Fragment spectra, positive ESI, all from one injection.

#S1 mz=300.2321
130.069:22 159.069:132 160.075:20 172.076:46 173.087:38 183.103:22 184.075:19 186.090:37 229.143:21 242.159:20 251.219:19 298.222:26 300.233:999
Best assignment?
Tentatively 2-Undecyl-4(1H)-quinolinone, CCCCCCCCCCCc1cc(=O)c2ccccc2[nH]1 or a related isomer (C20H29NO, [M+H]+). Likely class: Quinolines and derivatives. Confidence 0.65. Retention time: 2029 s.
Structure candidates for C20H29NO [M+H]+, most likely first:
- 0.65 2-Undecyl-4(1H)-quinolinone, CCCCCCCCCCCc1cc(=O)c2ccccc2[nH]1
- 0.35 something else
Assigned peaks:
- 160.075: C10H10NO+
- 172.076: C11H10NO+
- 186.090: C12H12NO+
- 300.233: C20H30NO+ precursor

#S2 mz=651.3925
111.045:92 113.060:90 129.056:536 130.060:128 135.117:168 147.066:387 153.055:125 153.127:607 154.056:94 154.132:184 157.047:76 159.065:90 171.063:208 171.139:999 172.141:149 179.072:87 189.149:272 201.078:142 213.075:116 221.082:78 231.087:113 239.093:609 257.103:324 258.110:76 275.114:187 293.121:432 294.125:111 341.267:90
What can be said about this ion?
Tentatively Rha-Rha-C10-C10, CCCCCCCC(CC(=O)O)OC(=O)CC(CCCCCCC)OC1OC(C)C(O)C(O)C1OC1OC(C)C(O)C(O)C1O or a related isomer (C32H58O13, [M+H]+). Confidence 0.55. Retention time: 2030 s.
Structure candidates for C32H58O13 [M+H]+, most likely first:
- 0.55 Rha-Rha-C10-C10, CCCCCCCC(CC(=O)O)OC(=O)CC(CCCCCCC)OC1OC(C)C(O)C(O)C1OC1OC(C)C(O)C(O)C1O
- 0.08 CCCCCCCC(CC(=O)O)OC(=O)CC(CCCCCCC)OC1(OC2OC(C)C(O)C(O)C2O)COC(C)C(O)C1O
- 0.03 CCCCCC(C)C(CC(=O)O)OC(=O)CC(OC1OC(C)C(O)C(O)C1OC1OC(C)C(O)C(O)C1O)C(C)CCCCC
- 0.03 CCCCCCCC(CC(=O)O)OC(=O)CC(CCCCCCC)OC1OC(C)C(O)C(OC2OC(C)C(O)C(O)C2O)C1O
- 0.03 CCCCCCCC(CC(=O)O)OC(=O)CC(CCCCCCC)OC1OC(C)C(O)C(O)C1(O)C1OC(C)C(O)C(O)C1O
- 0.28 something else
Assigned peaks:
- 111.045: C6H7O2+
- 113.060: C6H9O2+
- 129.056: C6H9O3+
- 135.117: C10H15+
- 147.066: C6H11O4+
- 153.055: C8H9O3+
- 153.127: C10H17O+
- 159.065: C7H11O4+
- 171.139: C10H19O2+
- 189.149: C10H21O3+
- 201.078: C9H13O5+
- 213.075: C10H13O5+
- 221.082: C12H13O4+
- 231.087: C10H15O6+
- 239.093: C12H15O5+
- 257.103: C12H17O6+
- 275.114: C12H19O7+
- 293.121: C12H21O8+
- 341.267: C20H37O4+

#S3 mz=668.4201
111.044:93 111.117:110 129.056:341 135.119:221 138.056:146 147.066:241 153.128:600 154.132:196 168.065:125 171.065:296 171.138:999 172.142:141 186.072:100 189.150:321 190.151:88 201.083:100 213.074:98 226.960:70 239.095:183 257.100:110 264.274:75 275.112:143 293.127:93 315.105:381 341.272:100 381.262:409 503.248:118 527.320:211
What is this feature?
Likely formula C32H58O13 ([M+NH4]+, ion C32H62NO13+). Confidence 0.89. Retention time: 2030 s.
Structure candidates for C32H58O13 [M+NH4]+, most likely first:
- 0.47 Rha-Rha-C10-C10, CCCCCCCC(CC(=O)O)OC(=O)CC(CCCCCCC)OC1OC(C)C(O)C(O)C1OC1OC(C)C(O)C(O)C1O
- 0.12 CCCCCCCC(CC(=O)O)OC(=O)CC(CCCCCCC)OC1OC(C)C(O)C(OC2OC(C)C(O)C(O)C2O)C1O
- 0.41 something else
Assigned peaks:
- 111.044: C6H7O2+
- 111.117: C8H15+
- 129.056: C6H9O3+
- 147.066: C6H11O4+
- 153.128: C10H17O+
- 168.065: C8H10NO3+
- 171.065: C8H11O4+
- 171.138: C10H19O2+
- 189.150: C10H21O3+
- 257.100: C12H17O6+
- 275.112: C12H19O7+

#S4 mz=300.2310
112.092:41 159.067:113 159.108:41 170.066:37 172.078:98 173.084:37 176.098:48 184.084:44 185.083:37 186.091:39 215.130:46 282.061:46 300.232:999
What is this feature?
The ion is C20H30NO+. This scan alone may not settle the call. Retention time: 2031 s.

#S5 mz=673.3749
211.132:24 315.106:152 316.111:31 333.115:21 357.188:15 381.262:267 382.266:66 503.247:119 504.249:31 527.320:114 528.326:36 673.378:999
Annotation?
Tentatively Rha-Rha-C10-C10, CCCCCCCC(CC(=O)O)OC(=O)CC(CCCCCCC)OC1OC(C)C(O)C(O)C1OC1OC(C)C(O)C(O)C1O or a related isomer (C32H58O13, [M+Na]+). Likely class: Fatty Acyls. Confidence 0.67. Retention time: 2032 s.
Structure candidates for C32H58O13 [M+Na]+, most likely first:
- 0.67 Rha-Rha-C10-C10, CCCCCCCC(CC(=O)O)OC(=O)CC(CCCCCCC)OC1OC(C)C(O)C(O)C1OC1OC(C)C(O)C(O)C1O
- 0.06 CCCCCCCC(CC(=O)O)OC(=O)CC(CCCCCCC)OC1OC(C)C(O)C(OC2OC(C)C(O)C(O)C2O)C1O
- 0.05 CCCCCCCC(CC(=O)O)OC(=O)CC(CCCCCCC)OC1(OC2OC(C)C(O)C(O)C2O)COC(C)C(O)C1O
- 0.04 CCCCCC(C)C(CC(=O)O)OC(=O)CC(OC1OC(C)C(O)C(O)C1OC1OC(C)C(O)C(O)C1O)C(C)CCCCC
- 0.18 something else
Assigned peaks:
- 527.320: C26H48NaO9+
- 673.378: C32H58NaO13+ precursor

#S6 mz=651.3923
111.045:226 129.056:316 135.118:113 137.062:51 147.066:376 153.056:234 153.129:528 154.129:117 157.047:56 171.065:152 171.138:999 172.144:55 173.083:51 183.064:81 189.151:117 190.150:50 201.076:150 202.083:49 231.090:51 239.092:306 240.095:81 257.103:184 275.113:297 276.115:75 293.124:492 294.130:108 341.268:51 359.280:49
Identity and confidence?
Tentatively Rha-Rha-C10-C10, CCCCCCCC(CC(=O)O)OC(=O)CC(CCCCCCC)OC1OC(C)C(O)C(O)C1OC1OC(C)C(O)C(O)C1O or a related isomer (C32H58O13, [M+H]+). Confidence 0.55. Retention time: 2032 s.
Structure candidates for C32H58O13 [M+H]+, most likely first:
- 0.55 Rha-Rha-C10-C10, CCCCCCCC(CC(=O)O)OC(=O)CC(CCCCCCC)OC1OC(C)C(O)C(O)C1OC1OC(C)C(O)C(O)C1O
- 0.08 CCCCCCCC(CC(=O)O)OC(=O)CC(CCCCCCC)OC1(OC2OC(C)C(O)C(O)C2O)COC(C)C(O)C1O
- 0.03 CCCCCC(C)C(CC(=O)O)OC(=O)CC(OC1OC(C)C(O)C(O)C1OC1OC(C)C(O)C(O)C1O)C(C)CCCCC
- 0.03 CCCCCCCC(CC(=O)O)OC(=O)CC(CCCCCCC)OC1OC(C)C(O)C(OC2OC(C)C(O)C(O)C2O)C1O
- 0.03 CCCCCCCC(CC(=O)O)OC(=O)CC(CCCCCCC)OC1OC(C)C(O)C(O)C1(O)C1OC(C)C(O)C(O)C1O
- 0.28 something else
Assigned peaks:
- 111.045: C6H7O2+
- 129.056: C6H9O3+
- 135.118: C10H15+
- 147.066: C6H11O4+
- 153.056: C8H9O3+
- 153.129: C10H17O+
- 171.065: C8H11O4+
- 171.138: C10H19O2+
- 183.064: C9H11O4+
- 201.076: C9H13O5+
- 239.092: C12H15O5+
- 257.103: C12H17O6+
- 275.113: C12H19O7+
- 293.124: C12H21O8+
- 341.268: C20H37O4+
- 359.280: C20H39O5+

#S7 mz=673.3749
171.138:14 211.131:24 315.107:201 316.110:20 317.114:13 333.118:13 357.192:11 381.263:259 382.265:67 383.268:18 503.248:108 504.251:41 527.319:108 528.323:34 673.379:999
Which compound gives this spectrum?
Tentatively Rha-Rha-C10-C10, CCCCCCCC(CC(=O)O)OC(=O)CC(CCCCCCC)OC1OC(C)C(O)C(O)C1OC1OC(C)C(O)C(O)C1O or a related isomer (C32H58O13, [M+Na]+). Likely class: Fatty Acyls. Confidence 0.67. Retention time: 2033 s.
Structure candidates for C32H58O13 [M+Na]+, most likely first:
- 0.67 Rha-Rha-C10-C10, CCCCCCCC(CC(=O)O)OC(=O)CC(CCCCCCC)OC1OC(C)C(O)C(O)C1OC1OC(C)C(O)C(O)C1O
- 0.06 CCCCCCCC(CC(=O)O)OC(=O)CC(CCCCCCC)OC1OC(C)C(O)C(OC2OC(C)C(O)C(O)C2O)C1O
- 0.05 CCCCCCCC(CC(=O)O)OC(=O)CC(CCCCCCC)OC1(OC2OC(C)C(O)C(O)C2O)COC(C)C(O)C1O
- 0.04 CCCCCC(C)C(CC(=O)O)OC(=O)CC(OC1OC(C)C(O)C(O)C1OC1OC(C)C(O)C(O)C1O)C(C)CCCCC
- 0.18 something else
Assigned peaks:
- 171.138: C10H19O2+
- 211.131: C10H20NaO3+
- 357.192: C18H29O7+
- 527.319: C26H48NaO9+
- 673.379: C32H58NaO13+ precursor

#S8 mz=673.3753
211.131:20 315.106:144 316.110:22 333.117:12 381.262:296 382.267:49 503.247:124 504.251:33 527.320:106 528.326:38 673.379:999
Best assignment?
Tentatively Rha-Rha-C10-C10, CCCCCCCC(CC(=O)O)OC(=O)CC(CCCCCCC)OC1OC(C)C(O)C(O)C1OC1OC(C)C(O)C(O)C1O or a related isomer (C32H58O13, [M+Na]+). Confidence 0.67. Retention time: 2035 s.
Structure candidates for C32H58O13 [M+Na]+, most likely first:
- 0.67 Rha-Rha-C10-C10, CCCCCCCC(CC(=O)O)OC(=O)CC(CCCCCCC)OC1OC(C)C(O)C(O)C1OC1OC(C)C(O)C(O)C1O
- 0.06 CCCCCCCC(CC(=O)O)OC(=O)CC(CCCCCCC)OC1OC(C)C(O)C(OC2OC(C)C(O)C(O)C2O)C1O
- 0.05 CCCCCCCC(CC(=O)O)OC(=O)CC(CCCCCCC)OC1(OC2OC(C)C(O)C(O)C2O)COC(C)C(O)C1O
- 0.04 CCCCCC(C)C(CC(=O)O)OC(=O)CC(OC1OC(C)C(O)C(O)C1OC1OC(C)C(O)C(O)C1O)C(C)CCCCC
- 0.18 something else
Assigned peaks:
- 211.131: C10H20NaO3+
- 527.320: C26H48NaO9+
- 673.379: C32H58NaO13+ precursor

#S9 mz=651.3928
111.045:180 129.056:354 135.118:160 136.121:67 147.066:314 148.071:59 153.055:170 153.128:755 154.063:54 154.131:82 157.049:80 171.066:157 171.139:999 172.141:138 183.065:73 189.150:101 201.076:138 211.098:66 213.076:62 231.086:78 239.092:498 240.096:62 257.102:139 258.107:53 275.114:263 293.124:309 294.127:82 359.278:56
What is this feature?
Tentatively Rha-Rha-C10-C10, CCCCCCCC(CC(=O)O)OC(=O)CC(CCCCCCC)OC1OC(C)C(O)C(O)C1OC1OC(C)C(O)C(O)C1O or a related isomer (C32H58O13, [M+H]+). Confidence 0.56. Retention time: 2035 s.
Structure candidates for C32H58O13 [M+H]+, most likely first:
- 0.56 Rha-Rha-C10-C10, CCCCCCCC(CC(=O)O)OC(=O)CC(CCCCCCC)OC1OC(C)C(O)C(O)C1OC1OC(C)C(O)C(O)C1O
- 0.08 CCCCCCCC(CC(=O)O)OC(=O)CC(CCCCCCC)OC1(OC2OC(C)C(O)C(O)C2O)COC(C)C(O)C1O
- 0.03 CCCCCC(C)C(CC(=O)O)OC(=O)CC(OC1OC(C)C(O)C(O)C1OC1OC(C)C(O)C(O)C1O)C(C)CCCCC
- 0.03 CCCCCCCC(CC(=O)O)OC(=O)CC(CCCCCCC)OC1OC(C)C(O)C(OC2OC(C)C(O)C(O)C2O)C1O
- 0.03 CCCCCCCC(CC(=O)O)OC(=O)CC(CCCCCCC)OC1OC(C)C(O)C(O)C1(O)C1OC(C)C(O)C(O)C1O
- 0.27 something else
Assigned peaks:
- 111.045: C6H7O2+
- 129.056: C6H9O3+
- 135.118: C10H15+
- 147.066: C6H11O4+
- 153.055: C8H9O3+
- 153.128: C10H17O+
- 157.049: C7H9O4+
- 171.066: C8H11O4+
- 171.139: C10H19O2+
- 183.065: C9H11O4+
- 189.150: C10H21O3+
- 201.076: C9H13O5+
- 211.098: C11H15O4+
- 213.076: C10H13O5+
- 231.086: C10H15O6+
- 239.092: C12H15O5+
- 257.102: C12H17O6+
- 275.114: C12H19O7+
- 293.124: C12H21O8+
- 359.278: C20H39O5+

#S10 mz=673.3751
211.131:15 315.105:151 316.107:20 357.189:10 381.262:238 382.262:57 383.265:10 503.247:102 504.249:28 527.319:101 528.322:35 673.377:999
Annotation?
Tentatively Rha-Rha-C10-C10, CCCCCCCC(CC(=O)O)OC(=O)CC(CCCCCCC)OC1OC(C)C(O)C(O)C1OC1OC(C)C(O)C(O)C1O or a related isomer (C32H58O13, [M+Na]+). Confidence 0.67. Retention time: 2038 s.
Structure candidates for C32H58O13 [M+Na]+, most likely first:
- 0.67 Rha-Rha-C10-C10, CCCCCCCC(CC(=O)O)OC(=O)CC(CCCCCCC)OC1OC(C)C(O)C(O)C1OC1OC(C)C(O)C(O)C1O
- 0.06 CCCCCCCC(CC(=O)O)OC(=O)CC(CCCCCCC)OC1OC(C)C(O)C(OC2OC(C)C(O)C(O)C2O)C1O
- 0.05 CCCCCCCC(CC(=O)O)OC(=O)CC(CCCCCCC)OC1(OC2OC(C)C(O)C(O)C2O)COC(C)C(O)C1O
- 0.04 CCCCCC(C)C(CC(=O)O)OC(=O)CC(OC1OC(C)C(O)C(O)C1OC1OC(C)C(O)C(O)C1O)C(C)CCCCC
- 0.18 something else
Assigned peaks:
- 211.131: C10H20NaO3+
- 527.319: C26H48NaO9+
- 673.377: C32H58NaO13+ precursor

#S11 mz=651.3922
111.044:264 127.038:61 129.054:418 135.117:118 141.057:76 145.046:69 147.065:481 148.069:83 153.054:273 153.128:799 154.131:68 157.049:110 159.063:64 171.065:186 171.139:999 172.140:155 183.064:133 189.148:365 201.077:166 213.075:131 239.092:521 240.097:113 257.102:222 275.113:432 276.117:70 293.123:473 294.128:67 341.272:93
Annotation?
Tentatively Rha-Rha-C10-C10, CCCCCCCC(CC(=O)O)OC(=O)CC(CCCCCCC)OC1OC(C)C(O)C(O)C1OC1OC(C)C(O)C(O)C1O or a related isomer (C32H58O13, [M+H]+). Confidence 0.55. Retention time: 2042 s.
Structure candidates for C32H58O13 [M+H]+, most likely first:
- 0.55 Rha-Rha-C10-C10, CCCCCCCC(CC(=O)O)OC(=O)CC(CCCCCCC)OC1OC(C)C(O)C(O)C1OC1OC(C)C(O)C(O)C1O
- 0.08 CCCCCCCC(CC(=O)O)OC(=O)CC(CCCCCCC)OC1(OC2OC(C)C(O)C(O)C2O)COC(C)C(O)C1O
- 0.03 CCCCCC(C)C(CC(=O)O)OC(=O)CC(OC1OC(C)C(O)C(O)C1OC1OC(C)C(O)C(O)C1O)C(C)CCCCC
- 0.03 CCCCCCCC(CC(=O)O)OC(=O)CC(CCCCCCC)OC1OC(C)C(O)C(OC2OC(C)C(O)C(O)C2O)C1O
- 0.03 CCCCCCCC(CC(=O)O)OC(=O)CC(CCCCCCC)OC1OC(C)C(O)C(O)C1(O)C1OC(C)C(O)C(O)C1O
- 0.28 something else
Assigned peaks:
- 111.044: C6H7O2+
- 127.038: C6H7O3+
- 129.054: C6H9O3+
- 135.117: C10H15+
- 147.065: C6H11O4+
- 153.054: C8H9O3+
- 153.128: C10H17O+
- 157.049: C7H9O4+
- 171.065: C8H11O4+
- 171.139: C10H19O2+
- 183.064: C9H11O4+
- 189.148: C10H21O3+
- 201.077: C9H13O5+
- 213.075: C10H13O5+
- 239.092: C12H15O5+
- 257.102: C12H17O6+
- 275.113: C12H19O7+
- 293.123: C12H21O8+
- 341.272: C20H37O4+

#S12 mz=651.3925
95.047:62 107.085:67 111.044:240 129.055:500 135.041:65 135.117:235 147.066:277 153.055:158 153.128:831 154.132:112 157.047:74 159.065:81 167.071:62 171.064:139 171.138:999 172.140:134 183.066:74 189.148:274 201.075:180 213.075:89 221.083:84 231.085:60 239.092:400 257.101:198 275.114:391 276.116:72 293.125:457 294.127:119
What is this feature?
Tentatively Rha-Rha-C10-C10, CCCCCCCC(CC(=O)O)OC(=O)CC(CCCCCCC)OC1OC(C)C(O)C(O)C1OC1OC(C)C(O)C(O)C1O or a related isomer (C32H58O13, [M+H]+). Confidence 0.55. Retention time: 2044 s.
Structure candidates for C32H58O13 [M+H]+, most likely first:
- 0.55 Rha-Rha-C10-C10, CCCCCCCC(CC(=O)O)OC(=O)CC(CCCCCCC)OC1OC(C)C(O)C(O)C1OC1OC(C)C(O)C(O)C1O
- 0.08 CCCCCCCC(CC(=O)O)OC(=O)CC(CCCCCCC)OC1(OC2OC(C)C(O)C(O)C2O)COC(C)C(O)C1O
- 0.03 CCCCCC(C)C(CC(=O)O)OC(=O)CC(OC1OC(C)C(O)C(O)C1OC1OC(C)C(O)C(O)C1O)C(C)CCCCC
- 0.03 CCCCCCCC(CC(=O)O)OC(=O)CC(CCCCCCC)OC1OC(C)C(O)C(OC2OC(C)C(O)C(O)C2O)C1O
- 0.03 CCCCCCCC(CC(=O)O)OC(=O)CC(CCCCCCC)OC1OC(C)C(O)C(O)C1(O)C1OC(C)C(O)C(O)C1O
- 0.28 something else
Assigned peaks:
- 107.085: C8H11+
- 111.044: C6H7O2+
- 129.055: C6H9O3+
- 135.117: C10H15+
- 147.066: C6H11O4+
- 153.055: C8H9O3+
- 153.128: C10H17O+
- 159.065: C7H11O4+
- 167.071: C9H11O3+
- 171.064: C8H11O4+
- 171.138: C10H19O2+
- 183.066: C9H11O4+
- 189.148: C10H21O3+
- 201.075: C9H13O5+
- 213.075: C10H13O5+
- 221.083: C12H13O4+
- 231.085: C10H15O6+
- 239.092: C12H15O5+
- 257.101: C12H17O6+
- 275.114: C12H19O7+
- 293.125: C12H21O8+

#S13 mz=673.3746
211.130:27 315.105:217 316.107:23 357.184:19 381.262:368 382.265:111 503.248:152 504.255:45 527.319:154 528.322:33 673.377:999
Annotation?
Tentatively Rha-Rha-C10-C10, CCCCCCCC(CC(=O)O)OC(=O)CC(CCCCCCC)OC1OC(C)C(O)C(O)C1OC1OC(C)C(O)C(O)C1O or a related isomer (C32H58O13, [M+Na]+). Likely class: Fatty Acyls. Confidence 0.66. Retention time: 2045 s.
Structure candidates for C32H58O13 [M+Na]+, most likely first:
- 0.66 Rha-Rha-C10-C10, CCCCCCCC(CC(=O)O)OC(=O)CC(CCCCCCC)OC1OC(C)C(O)C(O)C1OC1OC(C)C(O)C(O)C1O
- 0.06 CCCCCCCC(CC(=O)O)OC(=O)CC(CCCCCCC)OC1OC(C)C(O)C(OC2OC(C)C(O)C(O)C2O)C1O
- 0.05 CCCCCCCC(CC(=O)O)OC(=O)CC(CCCCCCC)OC1(OC2OC(C)C(O)C(O)C2O)COC(C)C(O)C1O
- 0.04 CCCCCC(C)C(CC(=O)O)OC(=O)CC(OC1OC(C)C(O)C(O)C1OC1OC(C)C(O)C(O)C1O)C(C)CCCCC
- 0.19 something else
Assigned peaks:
- 211.130: C10H20NaO3+
- 527.319: C26H48NaO9+
- 673.377: C32H58NaO13+ precursor

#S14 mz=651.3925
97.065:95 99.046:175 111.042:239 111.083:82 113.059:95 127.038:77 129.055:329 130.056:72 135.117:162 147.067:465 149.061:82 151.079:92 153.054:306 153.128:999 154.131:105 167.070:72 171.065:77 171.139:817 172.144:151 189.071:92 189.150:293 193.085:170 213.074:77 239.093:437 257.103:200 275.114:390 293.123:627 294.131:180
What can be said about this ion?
Tentatively Rha-Rha-C10-C10, CCCCCCCC(CC(=O)O)OC(=O)CC(CCCCCCC)OC1OC(C)C(O)C(O)C1OC1OC(C)C(O)C(O)C1O or a related isomer (C32H58O13, [M+H]+). Confidence 0.54. Retention time: 2045 s.
Structure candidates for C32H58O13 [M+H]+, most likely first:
- 0.54 Rha-Rha-C10-C10, CCCCCCCC(CC(=O)O)OC(=O)CC(CCCCCCC)OC1OC(C)C(O)C(O)C1OC1OC(C)C(O)C(O)C1O
- 0.08 CCCCCCCC(CC(=O)O)OC(=O)CC(CCCCCCC)OC1(OC2OC(C)C(O)C(O)C2O)COC(C)C(O)C1O
- 0.03 CCCCCC(C)C(CC(=O)O)OC(=O)CC(OC1OC(C)C(O)C(O)C1OC1OC(C)C(O)C(O)C1O)C(C)CCCCC
- 0.03 CCCCCCCC(CC(=O)O)OC(=O)CC(CCCCCCC)OC1OC(C)C(O)C(OC2OC(C)C(O)C(O)C2O)C1O
- 0.03 CCCCCCCC(CC(=O)O)OC(=O)CC(CCCCCCC)OC1OC(C)C(O)C(O)C1(O)C1OC(C)C(O)C(O)C1O
- 0.29 something else
Assigned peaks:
- 97.065: C6H9O+
- 113.059: C6H9O2+
- 127.038: C6H7O3+
- 129.055: C6H9O3+
- 135.117: C10H15+
- 149.061: C9H9O2+
- 153.054: C8H9O3+
- 153.128: C10H17O+
- 167.070: C9H11O3+
- 171.065: C8H11O4+
- 171.139: C10H19O2+
- 189.071: C15H9+
- 189.150: C10H21O3+
- 193.085: C11H13O3+
- 239.093: C12H15O5+
- 257.103: C12H17O6+
- 275.114: C12H19O7+
- 293.123: C12H21O8+

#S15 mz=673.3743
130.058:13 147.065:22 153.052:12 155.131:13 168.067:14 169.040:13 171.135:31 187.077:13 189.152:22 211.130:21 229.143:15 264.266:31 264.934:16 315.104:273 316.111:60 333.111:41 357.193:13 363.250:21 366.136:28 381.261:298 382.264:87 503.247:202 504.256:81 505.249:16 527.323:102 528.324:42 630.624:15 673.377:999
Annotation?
Tentatively Rha-Rha-C10-C10, CCCCCCCC(CC(=O)O)OC(=O)CC(CCCCCCC)OC1OC(C)C(O)C(O)C1OC1OC(C)C(O)C(O)C1O or a related isomer (C32H58O13, [M+Na]+). Likely class: Fatty Acyls. Confidence 0.64. Retention time: 2046 s.
Structure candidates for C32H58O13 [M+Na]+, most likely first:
- 0.64 Rha-Rha-C10-C10, CCCCCCCC(CC(=O)O)OC(=O)CC(CCCCCCC)OC1OC(C)C(O)C(O)C1OC1OC(C)C(O)C(O)C1O
- 0.06 CCCCCCCC(CC(=O)O)OC(=O)CC(CCCCCCC)OC1OC(C)C(O)C(OC2OC(C)C(O)C(O)C2O)C1O
- 0.05 CCCCCCCC(CC(=O)O)OC(=O)CC(CCCCCCC)OC1(OC2OC(C)C(O)C(O)C2O)COC(C)C(O)C1O
- 0.04 CCCCCC(C)C(CC(=O)O)OC(=O)CC(OC1OC(C)C(O)C(O)C1OC1OC(C)C(O)C(O)C1O)C(C)CCCCC
- 0.21 something else
Assigned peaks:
- 147.065: C6H11O4+
- 153.052: C6H10NaO3+
- 187.077: C12H11O2+
- 211.130: C10H20NaO3+
- 357.193: C18H29O7+
- 673.377: C32H58NaO13+ precursor

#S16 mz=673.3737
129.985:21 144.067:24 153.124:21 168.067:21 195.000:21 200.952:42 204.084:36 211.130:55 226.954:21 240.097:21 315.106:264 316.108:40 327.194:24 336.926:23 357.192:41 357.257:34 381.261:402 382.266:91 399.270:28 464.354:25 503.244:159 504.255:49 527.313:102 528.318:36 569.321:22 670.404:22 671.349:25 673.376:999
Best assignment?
Tentatively Rha-Rha-C10-C10, CCCCCCCC(CC(=O)O)OC(=O)CC(CCCCCCC)OC1OC(C)C(O)C(O)C1OC1OC(C)C(O)C(O)C1O or a related isomer (C32H58O13, [M+Na]+). Likely class: Fatty Acyls. Confidence 0.63. Retention time: 2048 s.
Structure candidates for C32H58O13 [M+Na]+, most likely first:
- 0.63 Rha-Rha-C10-C10, CCCCCCCC(CC(=O)O)OC(=O)CC(CCCCCCC)OC1OC(C)C(O)C(O)C1OC1OC(C)C(O)C(O)C1O
- 0.06 CCCCCCCC(CC(=O)O)OC(=O)CC(CCCCCCC)OC1OC(C)C(O)C(OC2OC(C)C(O)C(O)C2O)C1O
- 0.05 CCCCCCCC(CC(=O)O)OC(=O)CC(CCCCCCC)OC1(OC2OC(C)C(O)C(O)C2O)COC(C)C(O)C1O
- 0.04 CCCCCC(C)C(CC(=O)O)OC(=O)CC(OC1OC(C)C(O)C(O)C1OC1OC(C)C(O)C(O)C1O)C(C)CCCCC
- 0.22 something else
Assigned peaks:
- 153.124: C8H18NaO+
- 200.952: C2HO11+
- 211.130: C10H20NaO3+
- 357.192: C18H29O7+
- 399.270: C20H40NaO6+
- 503.244: C22H40NaO11+
- 569.321: C26H49O13+
- 673.376: C32H58NaO13+ precursor

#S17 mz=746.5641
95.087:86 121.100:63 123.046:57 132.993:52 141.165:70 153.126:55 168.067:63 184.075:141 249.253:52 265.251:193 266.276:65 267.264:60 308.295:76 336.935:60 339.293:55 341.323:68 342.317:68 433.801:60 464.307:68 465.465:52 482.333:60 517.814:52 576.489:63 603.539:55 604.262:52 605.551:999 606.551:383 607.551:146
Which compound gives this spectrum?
Fragments with one fitting formula: 141.165 C10H21+, 95.087 C7H11+. No confident formula. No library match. Retention time: 2054 s.

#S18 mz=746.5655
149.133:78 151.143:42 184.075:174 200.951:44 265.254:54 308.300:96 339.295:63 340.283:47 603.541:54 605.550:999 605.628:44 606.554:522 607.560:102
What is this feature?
Fragments with one fitting formula: 149.133 C11H17+. Ranked ion formulas (unconfirmed): C41H82NO6P2+ 0.20. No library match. Retention time: 2074 s.

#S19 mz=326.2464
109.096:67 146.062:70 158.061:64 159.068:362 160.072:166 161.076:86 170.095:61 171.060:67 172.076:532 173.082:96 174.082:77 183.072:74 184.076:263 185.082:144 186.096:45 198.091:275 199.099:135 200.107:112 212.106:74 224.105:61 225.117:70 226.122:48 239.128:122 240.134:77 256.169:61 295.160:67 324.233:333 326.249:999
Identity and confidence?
Ranked ion formulas (unconfirmed): C15H37NO4P+ 0.18. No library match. Retention time: 2087 s.

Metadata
Species: Pseudomonas aeruginosa
Mass spectrometer: maXis
Preparation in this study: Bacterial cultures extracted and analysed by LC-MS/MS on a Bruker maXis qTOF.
Strain: PAO1 phzF2 transposon mutant
Genotype: phzF2 transposon insertion mutant
Data set: Paeruginosa PAO1 - PhzF2 metabolomics
